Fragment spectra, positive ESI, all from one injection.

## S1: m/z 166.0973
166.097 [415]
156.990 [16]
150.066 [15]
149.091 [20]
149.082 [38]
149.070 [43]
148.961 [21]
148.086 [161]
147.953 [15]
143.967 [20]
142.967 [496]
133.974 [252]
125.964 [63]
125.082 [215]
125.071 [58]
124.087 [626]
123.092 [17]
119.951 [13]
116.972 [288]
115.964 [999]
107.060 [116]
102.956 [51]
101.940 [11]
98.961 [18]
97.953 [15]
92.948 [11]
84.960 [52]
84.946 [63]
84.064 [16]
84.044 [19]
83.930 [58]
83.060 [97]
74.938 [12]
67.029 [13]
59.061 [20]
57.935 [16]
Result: Tentative composition C8H12N3O+. Much of the strong signal is not assigned to this ion. Elutes at 8.7 min.

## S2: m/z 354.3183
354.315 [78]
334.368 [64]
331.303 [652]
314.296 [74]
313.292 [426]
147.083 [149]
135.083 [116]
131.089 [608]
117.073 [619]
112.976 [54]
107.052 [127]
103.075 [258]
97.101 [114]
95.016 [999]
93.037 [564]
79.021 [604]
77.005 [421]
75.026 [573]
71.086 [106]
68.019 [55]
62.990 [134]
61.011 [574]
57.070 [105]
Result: By mass alone: 103.075 C5H11O2+, 97.101 C7H13+, 71.086 C5H11+, 57.070 C4H9+. Elutes at 8.7 min.

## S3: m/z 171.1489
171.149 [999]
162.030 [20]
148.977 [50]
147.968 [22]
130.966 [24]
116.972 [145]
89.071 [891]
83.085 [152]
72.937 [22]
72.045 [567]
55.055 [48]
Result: Tentatively 3-Cyclohexyl-1,1-dimethylurea, CN(C)C(=O)NC1CCCCC1 (C9H18N2O, [M+H]+). Confidence 0.59. Elutes at 8.7 min.
Structure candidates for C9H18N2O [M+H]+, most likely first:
  59% 3-Cyclohexyl-1,1-dimethylurea, CN(C)C(=O)NC1CCCCC1
  41% other
Peaks:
  171.149 C9H19N2O+ precursor
  89.071 C3H9N2O+
  83.085 C6H11+
  72.045 C3H6NO+
  55.055 C4H7+

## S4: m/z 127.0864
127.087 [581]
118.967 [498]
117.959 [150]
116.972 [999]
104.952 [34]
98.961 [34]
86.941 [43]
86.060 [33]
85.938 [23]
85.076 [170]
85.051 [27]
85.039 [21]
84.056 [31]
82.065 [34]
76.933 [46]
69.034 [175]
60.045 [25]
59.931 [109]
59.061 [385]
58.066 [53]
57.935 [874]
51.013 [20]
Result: Ion C6H11N2O+, likely [M+H]+ of C6H10N2O; structure open. Much of the strong signal is not assigned to this ion. Elutes at 8.7 min.

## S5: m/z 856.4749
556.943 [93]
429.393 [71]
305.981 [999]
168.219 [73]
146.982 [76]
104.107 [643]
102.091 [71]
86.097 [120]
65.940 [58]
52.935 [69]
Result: By mass alone: 104.107 C5H14NO+, 102.091 C5H12NO+, 86.097 C5H12N+. Possible markers: 104.107 (choline). Elutes at 8.8 min.

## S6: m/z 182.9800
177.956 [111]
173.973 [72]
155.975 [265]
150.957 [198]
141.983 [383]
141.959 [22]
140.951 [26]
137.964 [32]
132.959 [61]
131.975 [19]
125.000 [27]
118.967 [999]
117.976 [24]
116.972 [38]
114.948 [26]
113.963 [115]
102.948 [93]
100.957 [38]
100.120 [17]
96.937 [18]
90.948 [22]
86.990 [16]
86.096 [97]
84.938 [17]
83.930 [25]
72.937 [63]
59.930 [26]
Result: Likely inorganic or metal-containing ion. Confidence 0.80. Elutes at 8.8 min.

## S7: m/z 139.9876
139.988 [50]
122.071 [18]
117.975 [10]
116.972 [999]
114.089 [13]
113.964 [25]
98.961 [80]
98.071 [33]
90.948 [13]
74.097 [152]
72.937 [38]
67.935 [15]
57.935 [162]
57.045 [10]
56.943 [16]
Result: Probably not a sample metabolite as such: nickel adduct ion, NiC4H6N2+. Confidence 0.60. Elutes at 8.8 min.

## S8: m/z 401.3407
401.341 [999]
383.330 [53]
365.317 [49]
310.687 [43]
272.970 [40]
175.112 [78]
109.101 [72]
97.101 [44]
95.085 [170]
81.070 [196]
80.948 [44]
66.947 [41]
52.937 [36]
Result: Ion formula C27H45O2+; adduct and structure open. A better scan would help confirm this. Confidence 0.98. Elutes at 8.8 min.
Peaks:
  401.341 C27H45O2+ precursor
  383.330 C27H43O+
  175.112 C12H15O+
  109.101 C8H13+
  97.101 C7H13+
  95.085 C7H11+
  81.070 C6H9+

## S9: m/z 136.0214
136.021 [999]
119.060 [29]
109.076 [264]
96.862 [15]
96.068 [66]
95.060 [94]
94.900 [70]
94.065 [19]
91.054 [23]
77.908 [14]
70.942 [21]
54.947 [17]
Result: Unknown. Elutes at 8.8 min.

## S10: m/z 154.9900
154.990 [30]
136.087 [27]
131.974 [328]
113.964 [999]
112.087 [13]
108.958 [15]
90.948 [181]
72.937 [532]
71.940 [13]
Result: Likely inorganic or metal-containing ion. Confidence 0.80. Elutes at 8.8 min.

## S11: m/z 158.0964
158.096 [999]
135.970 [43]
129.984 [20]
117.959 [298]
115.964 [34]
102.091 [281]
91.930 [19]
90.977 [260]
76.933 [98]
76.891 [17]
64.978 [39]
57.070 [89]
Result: Likely inorganic or metal-containing ion. A better scan would help confirm this. Confidence 0.78. Elutes at 8.8 min.

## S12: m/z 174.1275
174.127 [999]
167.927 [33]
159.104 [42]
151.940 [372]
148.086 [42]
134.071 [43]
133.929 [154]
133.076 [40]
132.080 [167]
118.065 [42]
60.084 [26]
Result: Ion formula C12H16N+; adduct and structure open. Elutes at 8.8 min.

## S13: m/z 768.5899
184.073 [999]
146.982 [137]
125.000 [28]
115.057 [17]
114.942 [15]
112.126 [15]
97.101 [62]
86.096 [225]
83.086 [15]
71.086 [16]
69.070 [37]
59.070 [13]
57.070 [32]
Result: Tentative composition C44H83NO7P+. Confidence 0.85. Elutes at 8.8 min.
Peaks:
  184.073 C5H15NO4P+
  97.101 C7H13+
  86.096 C5H12N+

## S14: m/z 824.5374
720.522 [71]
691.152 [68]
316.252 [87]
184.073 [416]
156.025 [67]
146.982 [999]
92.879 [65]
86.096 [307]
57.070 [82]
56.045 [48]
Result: Tentative composition C43H80NNaO10P+. Another ion of the same compound would help confirm this. Confidence 0.53. Elutes at 8.8 min.
Peaks:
  146.982 C2H5NaO4P+
  86.096 C5H12N+
  57.070 C4H9+

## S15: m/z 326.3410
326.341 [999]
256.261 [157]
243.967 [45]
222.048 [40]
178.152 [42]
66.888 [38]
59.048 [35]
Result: Tentative composition C21H44NO+. Elutes at 8.9 min.

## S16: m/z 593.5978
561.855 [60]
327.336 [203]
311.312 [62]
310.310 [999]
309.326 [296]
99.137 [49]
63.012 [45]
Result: [M+H]+ of C38H76N2O2; probably CCCCCCCCCCCCCCCCCC(=O)NCCNC(=O)CCCCCCCCCCCCCCCCC or a near isomer. Confidence 0.75. Elutes at 8.9 min.
Structure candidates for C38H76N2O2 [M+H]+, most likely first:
  75% CCCCCCCCCCCCCCCCCC(=O)NCCNC(=O)CCCCCCCCCCCCCCCCC
  25% other
Peaks:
  327.336 C20H43N2O+
  310.310 C20H40NO+
  309.326 C20H41N2+

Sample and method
Sample origin: Mus musculus
Instrument: Q Exactive
Preparation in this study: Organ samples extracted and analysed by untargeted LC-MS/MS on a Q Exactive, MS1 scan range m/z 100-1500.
Sample: material: brain; sex: female
Dataset: ABX 3D Mouse Plates 22-28
